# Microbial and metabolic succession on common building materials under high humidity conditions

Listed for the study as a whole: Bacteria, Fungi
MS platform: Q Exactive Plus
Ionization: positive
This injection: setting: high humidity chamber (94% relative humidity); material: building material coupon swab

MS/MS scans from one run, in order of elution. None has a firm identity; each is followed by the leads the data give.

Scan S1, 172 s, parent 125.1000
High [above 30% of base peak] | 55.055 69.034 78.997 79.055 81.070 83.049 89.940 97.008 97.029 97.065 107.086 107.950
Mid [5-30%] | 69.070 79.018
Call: Not annotated.

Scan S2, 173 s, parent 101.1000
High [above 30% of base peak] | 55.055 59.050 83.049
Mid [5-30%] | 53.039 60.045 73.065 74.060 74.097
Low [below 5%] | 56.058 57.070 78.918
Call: Not annotated.

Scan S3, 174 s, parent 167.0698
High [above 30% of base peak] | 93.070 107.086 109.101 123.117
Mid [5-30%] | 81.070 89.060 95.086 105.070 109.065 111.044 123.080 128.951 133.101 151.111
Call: C9H11O3+; most likely C9H10O3 as [M+H]+. No structure assigned. Estimated probability 0.76.
Fragment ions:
- 81.070 = C6H9+ (loss of C3H2O3)
- 93.070 = C7H9+ (loss of C2H2O3)
- 95.086 = C7H11+ (loss of C2O3)
- 105.070 = C8H9+ (loss of CH2O3)
- 109.065 = C7H9O+ (loss of C2H2O2)
- 111.044 = C6H7O2+ (loss of C3H4O)
- 123.080 = C8H11O+ (loss of CO2)

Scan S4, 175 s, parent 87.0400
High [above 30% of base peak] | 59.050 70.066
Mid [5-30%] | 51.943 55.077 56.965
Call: No annotation.

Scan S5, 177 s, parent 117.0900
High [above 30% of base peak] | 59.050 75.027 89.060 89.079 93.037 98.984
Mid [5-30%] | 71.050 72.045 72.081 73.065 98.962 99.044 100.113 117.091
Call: C6H13O2+; most likely C6H12O2 as [M+H]+. No structure assigned. Some main peaks are unassigned, so the spectrum may be mixed.

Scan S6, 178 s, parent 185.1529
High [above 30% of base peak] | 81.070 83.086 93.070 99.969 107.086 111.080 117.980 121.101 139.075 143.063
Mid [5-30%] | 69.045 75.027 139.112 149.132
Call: C11H21O2+; most likely C11H20O2 as [M+H]+. No structure assigned. Some main peaks are unassigned, so the spectrum may be mixed.

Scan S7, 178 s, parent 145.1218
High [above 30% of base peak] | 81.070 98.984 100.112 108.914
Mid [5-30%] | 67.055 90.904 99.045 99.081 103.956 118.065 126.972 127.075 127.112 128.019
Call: C8H17O2+; most likely C8H16O2 as [M+H]+. No structure assigned. Some main peaks are unassigned, so the spectrum may be mixed.

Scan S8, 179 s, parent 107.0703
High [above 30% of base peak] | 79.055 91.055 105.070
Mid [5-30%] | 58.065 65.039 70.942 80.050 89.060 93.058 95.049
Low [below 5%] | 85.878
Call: The ion is C4H11O3+. Some main peaks are unassigned, so the spectrum may be mixed.

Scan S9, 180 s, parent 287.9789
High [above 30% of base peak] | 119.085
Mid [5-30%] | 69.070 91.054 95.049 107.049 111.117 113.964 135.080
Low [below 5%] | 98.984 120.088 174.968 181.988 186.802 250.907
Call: Small ions: 69.070 C5H9+.

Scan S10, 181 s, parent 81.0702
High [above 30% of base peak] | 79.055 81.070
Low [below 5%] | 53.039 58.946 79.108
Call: The ion is C6H9+.

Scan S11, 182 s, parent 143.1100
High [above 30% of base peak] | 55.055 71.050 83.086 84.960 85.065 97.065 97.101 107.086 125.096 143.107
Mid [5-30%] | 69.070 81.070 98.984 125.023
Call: No confident match or formula.

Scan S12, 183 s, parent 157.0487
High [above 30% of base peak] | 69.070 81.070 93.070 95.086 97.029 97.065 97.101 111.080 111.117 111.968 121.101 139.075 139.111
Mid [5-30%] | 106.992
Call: The ion is C7H9O4+. A better scan would help confirm this.

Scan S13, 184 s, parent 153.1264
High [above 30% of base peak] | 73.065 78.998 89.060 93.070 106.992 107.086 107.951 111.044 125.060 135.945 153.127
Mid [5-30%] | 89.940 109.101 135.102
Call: C10H17O+; most likely C10H16O as [M+H]+. No structure assigned. Some main peaks are unassigned, so the spectrum may be mixed.

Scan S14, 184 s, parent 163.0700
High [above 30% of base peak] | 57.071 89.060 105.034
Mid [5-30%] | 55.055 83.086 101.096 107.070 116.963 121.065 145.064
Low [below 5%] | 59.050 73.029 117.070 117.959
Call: Small ions: 107.070 C4H11O3+, 89.060 C4H9O2+.

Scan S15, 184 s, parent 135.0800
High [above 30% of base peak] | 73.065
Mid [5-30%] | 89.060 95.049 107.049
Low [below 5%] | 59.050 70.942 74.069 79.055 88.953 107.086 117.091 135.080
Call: The ion is C9H11O+.

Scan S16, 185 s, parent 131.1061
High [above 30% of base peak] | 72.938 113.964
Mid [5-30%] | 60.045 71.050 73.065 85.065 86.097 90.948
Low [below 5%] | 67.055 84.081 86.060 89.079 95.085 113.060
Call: C7H15O2+; most likely C7H14O2 as [M+H]+. No structure assigned. Some main peaks are unassigned, so the spectrum may be mixed.

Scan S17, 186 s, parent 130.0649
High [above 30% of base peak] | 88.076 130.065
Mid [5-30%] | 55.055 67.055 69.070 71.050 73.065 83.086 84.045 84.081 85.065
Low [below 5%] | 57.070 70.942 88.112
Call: Small ions: 73.065 C4H9O+, 71.050 C4H7O+, 69.070 C5H9+, 67.055 C5H7+, 57.070 C4H9+, 55.055 C4H7+.

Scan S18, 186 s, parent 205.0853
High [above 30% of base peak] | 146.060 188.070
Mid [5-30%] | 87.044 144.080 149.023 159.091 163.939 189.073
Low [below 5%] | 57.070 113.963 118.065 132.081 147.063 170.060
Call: Best ion formula, uncertain: C12H13O3+. A better scan would help confirm this. Some main peaks are unassigned, so the spectrum may be mixed.

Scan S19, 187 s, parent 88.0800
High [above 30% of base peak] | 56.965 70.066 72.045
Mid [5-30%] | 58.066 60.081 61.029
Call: Unknown.

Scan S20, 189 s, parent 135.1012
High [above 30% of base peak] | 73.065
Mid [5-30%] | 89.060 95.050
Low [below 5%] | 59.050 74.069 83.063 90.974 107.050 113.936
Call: Likely 2-(2-Ethoxyethoxy)ethanol, CCOCCOCCO (C6H14O3, [M+H]+). Estimated probability 0.80.
Fragment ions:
- 73.065 = C4H9O+ from *CCOCC
- 89.060 = C4H9O2+ (loss of C2H6O)
Chance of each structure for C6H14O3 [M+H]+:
- 2-(2-Ethoxyethoxy)ethanol, CCOCCOCCO 0.80
- something else 0.20

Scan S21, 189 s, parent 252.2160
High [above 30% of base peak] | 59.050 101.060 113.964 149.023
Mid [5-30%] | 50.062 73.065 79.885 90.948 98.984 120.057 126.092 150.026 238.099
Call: Best ion formula, uncertain: C12H30NO4+. The call may need more than this one scan. Some main peaks are unassigned, so the spectrum may be mixed.

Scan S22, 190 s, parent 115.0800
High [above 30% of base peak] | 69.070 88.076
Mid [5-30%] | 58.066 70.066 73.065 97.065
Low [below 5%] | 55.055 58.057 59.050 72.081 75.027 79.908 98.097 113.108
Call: No confident match or formula.

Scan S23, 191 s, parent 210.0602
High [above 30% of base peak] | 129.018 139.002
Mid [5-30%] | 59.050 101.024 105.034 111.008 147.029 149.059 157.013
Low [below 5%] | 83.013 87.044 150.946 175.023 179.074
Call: Likely Citric acid, O=C(O)CC(O)(CC(=O)O)C(=O)O (C6H8O7, [M+NH4]+). Class: Carboxylic acids and derivatives. Estimated probability 0.84.
Fragment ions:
- 59.050 = C3H7O+
- 101.024 = C4H5O3+
- 111.008 = C5H3O3+ (loss of CH9NO4)
- 129.018 = C5H5O4+ (loss of CH7NO3)
- 147.029 = C5H7O5+ (loss of CH5NO2)
- 157.013 = C6H5O5+ (loss of 2 H2O + NH3)
Chance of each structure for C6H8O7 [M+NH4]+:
- Citric acid, O=C(O)CC(O)(CC(=O)O)C(=O)O 0.84
- something else 0.16

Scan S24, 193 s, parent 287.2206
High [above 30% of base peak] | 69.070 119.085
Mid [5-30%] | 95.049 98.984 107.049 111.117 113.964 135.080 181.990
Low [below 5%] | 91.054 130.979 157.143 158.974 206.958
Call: Likely 2,2,4-Trimethyl-1,3-pentadienol diisobutyrate, CC(C)C(=O)OCC(C)(C)C(OC(=O)C(C)C)C(C)C (C16H30O4, [M+H]+). Estimated probability 0.79.
Fragment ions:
- 69.070 = C5H9+
- 91.054 = C7H7+
- 95.049 = C6H7O+
- 107.049 = C7H7O+
- 111.117 = C8H15+
- 119.085 = C9H11+
- 135.080 = C9H11O+
Chance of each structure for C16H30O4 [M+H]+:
- 2,2,4-Trimethyl-1,3-pentadienol diisobutyrate, CC(C)C(=O)OCC(C)(C)C(OC(=O)C(C)C)C(C)C 0.79
- something else 0.21

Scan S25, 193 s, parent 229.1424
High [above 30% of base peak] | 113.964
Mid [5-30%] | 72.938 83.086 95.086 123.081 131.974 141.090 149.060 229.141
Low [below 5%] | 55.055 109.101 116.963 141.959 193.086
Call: Best ion formula, uncertain: C12H21O4+. The call may need more than this one scan. Some main peaks are unassigned, so the spectrum may be mixed.

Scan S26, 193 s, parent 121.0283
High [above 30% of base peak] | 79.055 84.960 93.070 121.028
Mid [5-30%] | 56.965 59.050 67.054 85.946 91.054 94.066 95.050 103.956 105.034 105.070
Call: Best ion formula, uncertain: C7H5O2+. A better scan would help confirm this. Some main peaks are unassigned, so the spectrum may be mixed.

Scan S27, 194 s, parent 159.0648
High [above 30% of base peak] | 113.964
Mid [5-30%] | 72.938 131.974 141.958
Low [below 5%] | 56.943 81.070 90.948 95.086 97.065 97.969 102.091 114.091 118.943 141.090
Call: Reads as inorganic or metal-containing ion. Estimated probability 0.80.

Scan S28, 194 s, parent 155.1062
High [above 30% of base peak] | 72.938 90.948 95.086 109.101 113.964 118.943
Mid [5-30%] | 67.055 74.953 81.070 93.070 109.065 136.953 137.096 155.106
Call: C9H15O2+; most likely C9H14O2 as [M+H]+. No structure assigned. Some main peaks are unassigned, so the spectrum may be mixed.

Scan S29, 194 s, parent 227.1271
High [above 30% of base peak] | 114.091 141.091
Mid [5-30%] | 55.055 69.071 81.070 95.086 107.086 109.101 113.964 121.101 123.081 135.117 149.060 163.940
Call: C12H19O4+; most likely C12H18O4 as [M+H]+. No structure assigned.
